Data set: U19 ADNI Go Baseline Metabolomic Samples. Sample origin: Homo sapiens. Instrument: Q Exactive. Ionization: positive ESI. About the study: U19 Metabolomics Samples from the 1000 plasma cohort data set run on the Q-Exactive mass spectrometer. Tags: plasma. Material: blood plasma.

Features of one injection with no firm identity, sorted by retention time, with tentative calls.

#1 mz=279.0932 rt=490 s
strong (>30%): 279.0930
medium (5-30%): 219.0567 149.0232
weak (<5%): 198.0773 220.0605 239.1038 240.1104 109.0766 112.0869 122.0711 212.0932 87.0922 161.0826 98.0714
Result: Composition C18H16OP+; not identified further. This scan alone may not settle the call.

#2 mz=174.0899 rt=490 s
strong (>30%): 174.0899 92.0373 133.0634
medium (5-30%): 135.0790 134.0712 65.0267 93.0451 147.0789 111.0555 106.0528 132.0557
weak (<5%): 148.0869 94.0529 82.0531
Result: Precursor loses HCN to 147.0789. By mass alone: 134.0712 C7H8N3+, 132.0557 C7H6N3+.

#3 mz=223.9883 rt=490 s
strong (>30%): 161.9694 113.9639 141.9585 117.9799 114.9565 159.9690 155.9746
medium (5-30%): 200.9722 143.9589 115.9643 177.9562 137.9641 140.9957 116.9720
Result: Likely inorganic or metal-containing ion. Confidence 0.80.

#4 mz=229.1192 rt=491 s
strong (>30%): 188.1057 [C10H12N4+•] 147.0664 [C7H7N4+ loss of C4H6N2] 165.9624 187.0977 [C10H11N4+ loss of CH2N2] 229.1190 [C11H13N6+ precursor] 188.0930 [C9H10N5+ loss of C2H3N] 118.9493 121.9727 106.0402 [C5H4N3+] 148.0869 [C8H10N3+ loss of C3H3N3]
medium (5-30%): 212.1641 163.9651 149.0821 [C7H9N4+ loss of C4H4N2] 119.9751
Result: Best ion formula, uncertain: C11H13N6+. This spectrum alone may not be enough to confirm it. Confidence 0.68.

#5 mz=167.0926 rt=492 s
strong (>30%): 125.0822 [C5H9N4+ loss of C2H2O]
medium (5-30%): 150.1024 124.0870 [C6H10N3+ loss of HNCO] 109.0762 [C6H9N2+ loss of CH2N2O] 167.0926 [C7H11N4O+ precursor] 111.0919 [C6H11N2+ loss of CN2O] 59.0611 [C2H7N2+] 126.1026 126.0855 122.0714 [C6H8N3+ loss of CH3NO] 85.0765 [C4H9N2+ loss of C3H2N2O] 84.0813 [C5H10N+ loss of C2HN3O]
weak (<5%): 70.0657 [C4H8N+ loss of C3H3N3O] 83.0609 [C4H7N2+ loss of C3H4N2O]
Result: Ion C7H11N4O+, likely [M+H]+ of C7H10N4O; structure open. Likely class: Organonitrogen compounds. Confidence 0.89.
Candidates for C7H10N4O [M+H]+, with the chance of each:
CC(=O)Nc1nc(C)nc(C)n1 (in silico): 9%
CC(=O)Nc1nnc(C)c(C)n1 (in silico): 5%
N-(4-amino-2-methylpyrimidin-5-yl)acetamide, CC(=O)Nc1cnc(C)nc1N: 4%
other: 82%

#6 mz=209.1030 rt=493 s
strong (>30%): 149.0709 [C8H9N2O+ loss of CH4N2O] 163.0977 [C8H11N4+ loss of CH2O2] 150.0742 124.0870 [C6H10N3+ loss of C3H3NO2]
medium (5-30%): 122.0715 [C6H8N3+ loss of C3H5NO2] 117.9597 165.1135 [C8H13N4+ loss of CO2] 110.0714 [C5H8N3+ loss of C4H5NO2] 97.0763 [C5H9N2+] 111.0919 [C6H11N2+ loss of C3H2N2O2] 164.0820 [C8H10N3O+ loss of CH3NO] 150.0664 [C7H8N3O+ loss of C2H5NO] 136.0869 [C7H10N3+ loss of C2H3NO2] 70.0658 [C4H8N+]
Result: Best ion formula, uncertain: C9H13N4O2+. Confidence 0.86.

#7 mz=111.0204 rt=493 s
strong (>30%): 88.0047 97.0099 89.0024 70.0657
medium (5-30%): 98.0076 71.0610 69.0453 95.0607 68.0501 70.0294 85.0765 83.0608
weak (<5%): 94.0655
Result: Unknown.

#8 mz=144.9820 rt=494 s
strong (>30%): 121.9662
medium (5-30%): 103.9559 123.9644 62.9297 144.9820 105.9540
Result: Likely inorganic or metal-containing ion. Confidence 0.80.

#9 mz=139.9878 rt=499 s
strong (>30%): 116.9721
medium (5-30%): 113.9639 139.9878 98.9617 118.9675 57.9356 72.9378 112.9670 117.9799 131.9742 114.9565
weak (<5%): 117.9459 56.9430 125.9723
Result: Likely inorganic or metal-containing ion. Confidence 0.80.

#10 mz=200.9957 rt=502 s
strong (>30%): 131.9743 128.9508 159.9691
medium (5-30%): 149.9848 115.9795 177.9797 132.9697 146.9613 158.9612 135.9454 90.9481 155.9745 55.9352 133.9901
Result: Likely inorganic or metal-containing ion. Confidence 0.80.

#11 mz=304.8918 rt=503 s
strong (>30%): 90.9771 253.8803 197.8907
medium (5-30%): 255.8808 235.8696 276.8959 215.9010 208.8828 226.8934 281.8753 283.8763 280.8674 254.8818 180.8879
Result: Likely inorganic or metal-containing ion. Confidence 0.80.

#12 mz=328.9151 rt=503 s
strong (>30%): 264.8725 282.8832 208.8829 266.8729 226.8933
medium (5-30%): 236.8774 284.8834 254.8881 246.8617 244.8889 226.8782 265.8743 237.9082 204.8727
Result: Likely inorganic or metal-containing ion. Confidence 0.80.

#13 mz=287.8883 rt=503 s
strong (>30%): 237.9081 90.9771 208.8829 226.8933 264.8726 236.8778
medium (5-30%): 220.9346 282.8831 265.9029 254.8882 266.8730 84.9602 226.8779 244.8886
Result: Likely inorganic or metal-containing ion. Confidence 0.80.

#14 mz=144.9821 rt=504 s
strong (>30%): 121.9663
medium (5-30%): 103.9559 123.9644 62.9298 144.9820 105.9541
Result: Likely inorganic or metal-containing ion. Confidence 0.80.

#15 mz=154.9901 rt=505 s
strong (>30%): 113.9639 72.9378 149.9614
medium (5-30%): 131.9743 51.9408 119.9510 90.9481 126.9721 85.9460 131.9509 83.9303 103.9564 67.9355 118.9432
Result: Likely inorganic or metal-containing ion. Confidence 0.80.
